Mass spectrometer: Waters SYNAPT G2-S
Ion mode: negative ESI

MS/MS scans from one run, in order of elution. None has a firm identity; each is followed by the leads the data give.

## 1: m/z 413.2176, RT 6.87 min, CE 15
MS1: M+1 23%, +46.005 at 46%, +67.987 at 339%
(85.030,30)[C4H5O2-] (96.960,12) (108.044,11) (110.956,15) (113.024,47)[C5H5O3-] (123.081,11)[C8H11O-] (129.019,14)[C5H5O4-] (239.164,30)[C14H23O3-] (241.181,16)[C14H25O3-] (255.915,16) (331.176,100)[C16H27O7-] (332.181,17) (371.205,15)[C19H31O7-] (413.216,79)[C21H33O8- (precursor)]
ID: Tentative composition C21H33O8-. A better scan would help confirm this.

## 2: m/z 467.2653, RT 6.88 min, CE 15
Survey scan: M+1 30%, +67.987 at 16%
(79.958,3) (96.960,57) (99.926,5) (113.024,4)[C5H5O3-] (116.929,19) (233.212,3) (293.174,4)[C17H25O4-] (331.176,100)[C16H27O7-] (332.178,18) (333.179,9) (373.760,3) (399.163,6) (455.659,3) (467.266,18)[C25H39O8- (precursor)]
ID: Tentative composition C25H39O8-. This ion alone may not settle the call.

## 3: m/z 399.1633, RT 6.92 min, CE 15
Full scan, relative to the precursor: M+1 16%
(85.030,14)[C4H5O2-] (87.008,9)[C3H3O3-] (89.024,10)[C3H5O3-] (113.025,6)[C5H5O3-] (222.159,11) (223.079,8) (224.061,6) (239.163,8)[C12H24NaO3-] (273.149,10)[C15H22NaO3-] (326.174,7) (331.176,100) (332.174,15) (332.182,14) (381.170,10)
ID: Likely formula C16H28O7 ([M-H+HCOONa]-, ion C17H28NaO9-). This ion alone may not settle the call.

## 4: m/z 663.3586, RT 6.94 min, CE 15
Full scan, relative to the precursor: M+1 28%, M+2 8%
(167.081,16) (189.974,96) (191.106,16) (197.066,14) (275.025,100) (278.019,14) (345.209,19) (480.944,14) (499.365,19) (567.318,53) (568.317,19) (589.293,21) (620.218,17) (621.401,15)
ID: Ion formula C32H55O14-; adduct and structure open. This ion alone may not settle the call.

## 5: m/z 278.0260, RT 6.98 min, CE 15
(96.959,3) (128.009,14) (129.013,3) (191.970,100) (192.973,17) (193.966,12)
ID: Likely inorganic or metal-containing ion.

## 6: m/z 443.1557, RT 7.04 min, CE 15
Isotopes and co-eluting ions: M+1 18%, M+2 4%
(85.029,3) (113.024,3) (177.129,2) (179.144,31)[C12H19O-] (180.147,5) (223.134,100)[C13H19O3-] (224.137,14) (225.141,2) (267.124,51)[C14H19O5-] (268.127,7)
ID: Tentative composition C20H27O11-.
Structure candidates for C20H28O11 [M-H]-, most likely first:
- CC12CCC(C(=O)OC3OC(C(=O)O)C(O)C(O)C3O)C(CCC(=O)O)C1CCC2=O: 38%
- other: 62%

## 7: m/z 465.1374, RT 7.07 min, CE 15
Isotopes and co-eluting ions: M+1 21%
(75.010,3) (85.030,5)[C4H5O2-] (113.024,6)[C5H5O3-] (150.105,9) (173.095,20)[C10H14NaO-] (179.143,3) (191.106,6)[C10H16NaO2-] (223.134,4) (245.116,100)[C13H18NaO3-] (246.119,15) (287.203,4) (289.106,80)[C14H18NaO5-] (290.109,13) (465.137,14)[C20H26NaO11- (precursor)]
ID: Tentative composition C20H26NaO11-. This ion alone may not settle the call.

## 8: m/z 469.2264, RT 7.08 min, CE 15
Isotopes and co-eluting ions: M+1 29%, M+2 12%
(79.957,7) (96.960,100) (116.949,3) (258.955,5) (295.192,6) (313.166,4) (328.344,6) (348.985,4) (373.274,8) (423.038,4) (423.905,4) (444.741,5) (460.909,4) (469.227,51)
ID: Formula candidates: C24H37O7S- 0.18.

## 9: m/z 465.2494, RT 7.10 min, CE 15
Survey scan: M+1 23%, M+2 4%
(75.008,1)[C2H3O3-] (85.030,1)[C4H5O2-] (113.025,2)[C5H5O3-] (287.201,1)[C19H27O2-] (347.223,1)[C21H31O4-] (447.239,2)[C25H35O7-] (465.249,100)[C25H37O8- (precursor)]
ID: [M-H]- of C25H38O8; a weak lead is Androsterone glucuronide, CC12CCC3C(CCC4CC(OC5OC(C(=O)O)C(O)C(O)C5O)CCC43C)C1CCC2=O or something close to it.
Structure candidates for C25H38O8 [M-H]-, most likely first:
- Androsterone glucuronide, CC12CCC3C(CCC4CC(OC5OC(C(=O)O)C(O)C(O)C5O)CCC43C)C1CCC2=O: 63%
- 5alpha-dihydrotestosterone 17-O-(beta-glucuronate), CC12CCC(=O)CC1CCC1C2CCC2(C)C(OC3OC(C(=O)O)C(O)C(O)C3O)CCC12: 17%
- other: 20%

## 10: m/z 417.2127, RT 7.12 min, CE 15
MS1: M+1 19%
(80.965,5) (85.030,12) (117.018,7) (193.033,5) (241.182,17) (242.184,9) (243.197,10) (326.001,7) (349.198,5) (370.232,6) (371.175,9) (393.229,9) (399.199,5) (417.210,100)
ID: Tentative composition C20H33O9-.

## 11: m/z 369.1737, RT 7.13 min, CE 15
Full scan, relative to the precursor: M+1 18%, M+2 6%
(73.029,1)[C3H5O2-] (85.028,1)[C4H5O2-] (96.961,9)[HO4S-] (113.025,1)[C5H5O3-] (129.020,1)[C5H5O4-] (147.024,1) (149.135,5)[C11H17-] (175.027,1) (189.869,1) (193.123,6)[C12H17O2-] (230.060,1) (249.804,1) (323.195,1) (369.174,100)[C19H29O5S- (precursor)]
ID: Likely formula C19H30O5S ([M-H]-, ion C19H29O5S-). A better scan would help confirm this.
Structure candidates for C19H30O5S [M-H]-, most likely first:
- epiandrosterone sulfate, CC12CCC3C(CCC4CC(OS(=O)(=O)O)CCC43C)C1CCC2=O: 30%
- 4-androsten-3beta,17beta-diol 17-sulfate, CC12CCC(O)C=C1CCC1C2CCC2(C)C(OS(=O)(=O)O)CCC12: 14%
- CC12CCCC1C1CC=C3CC(OS(=O)(=O)O)CC(O)C3(C)C1CC2: 4%
- CC12CCCC1C1CC=C3CCCC(O)(OS(=O)(=O)O)C3(C)C1CC2: 3%
- other: 49%

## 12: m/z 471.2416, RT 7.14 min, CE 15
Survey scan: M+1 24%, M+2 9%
(96.960,8)[HO4S-] (189.039,1)[C11H9OS-] (281.213,1)[C17H29O3-] (287.198,2) (295.190,3)[C17H27O4-] (295.226,3)[C18H31O3-] (405.263,2)[C24H37O5-] (408.386,2) (411.209,1) (413.226,1) (423.422,2) (425.270,1) (461.286,3) (471.242,100)[C24H39O7S- (precursor)]
ID: Likely formula C24H40O7S ([M-H]-, ion C24H39O7S-). A better scan would help confirm this.
Structure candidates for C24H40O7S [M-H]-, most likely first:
- Ursodeoxycholic acid 3-sulfate, CC(CCC(=O)O)C1CCC2C3C(O)CC4CC(OS(=O)(=O)O)CCC4(C)C3CCC12C: 4%
- 3-Ketopetromyzonol sulfate, CC(CCCOS(=O)(=O)O)C1CCC2C3C(O)CC4CC(=O)CCC4(C)C3CC(O)C12C: 4%
- deoxycholic acid 12-sulfate, CC(CCC(=O)O)C1CCC2C3CCC4CC(O)CCC4(C)C3CC(OS(=O)(=O)O)C12C: 4%
- Chenodeoxycholic acid sulfate, CC(CCC(=O)O)C1CCC2C3C(OS(=O)(=O)O)CC4CC(O)CCC4(C)C3CCC12C: 3%
- other: 85%

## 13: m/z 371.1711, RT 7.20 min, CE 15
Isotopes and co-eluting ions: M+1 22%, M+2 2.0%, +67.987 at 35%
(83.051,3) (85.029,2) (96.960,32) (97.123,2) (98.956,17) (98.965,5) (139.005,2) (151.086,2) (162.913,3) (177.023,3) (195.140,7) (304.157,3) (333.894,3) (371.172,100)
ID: Tentatively epiandrosterone sulfate, CC12CCC3C(CCC4CC(OS(=O)(=O)O)CCC43C)C1CCC2=O (C19H30O5S, [M-H]-). Likely class: Steroids and steroid derivatives. The selected precursor is its M+2 isotope peak.

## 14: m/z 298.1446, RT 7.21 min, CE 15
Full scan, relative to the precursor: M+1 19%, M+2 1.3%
(129.056,26)[C6H9O3-] (129.093,38)[C7H13O2-] (159.044,30)[C10H7O2-] (160.115,35) (165.090,40) (172.053,35) (185.062,68)[C12H9O2-] (187.115,23)[C13H15O-] (217.088,42)[C13H13O3-] (253.179,28) (255.161,28) (255.199,32) (283.174,26) (298.143,100)[C18H20NO3- (precursor)]
ID: Tentative composition C18H20NO3-.
Structure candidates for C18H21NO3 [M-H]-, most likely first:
- Codeine, COc1ccc2c3c1OC1C(O)C=CC4C(C2)N(C)CCC341: 11%
- Pseudocodeine, COc1ccc2c3c1OC1C=CC(O)C4C(C2)N(C)CCC314: 3%
- other: 86%

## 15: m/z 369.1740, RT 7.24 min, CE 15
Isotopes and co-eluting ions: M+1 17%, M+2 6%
(96.960,13)[HO4S- hydrogen sulfate] (98.956,1) (369.174,100)[C19H29O5S- (precursor)]
ID: [M-H]- of C19H30O5S, probably epiandrosterone sulfate, CC12CCC3C(CCC4CC(OS(=O)(=O)O)CCC43C)C1CCC2=O. Likely class: Steroids and steroid derivatives.
Structure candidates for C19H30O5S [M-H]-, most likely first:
- epiandrosterone sulfate, CC12CCC3C(CCC4CC(OS(=O)(=O)O)CCC43C)C1CCC2=O: 78%
- 4-androsten-3beta,17beta-diol 17-sulfate, CC12CCC(O)C=C1CCC1C2CCC2(C)C(OS(=O)(=O)O)CCC12: 5%
- other: 17%
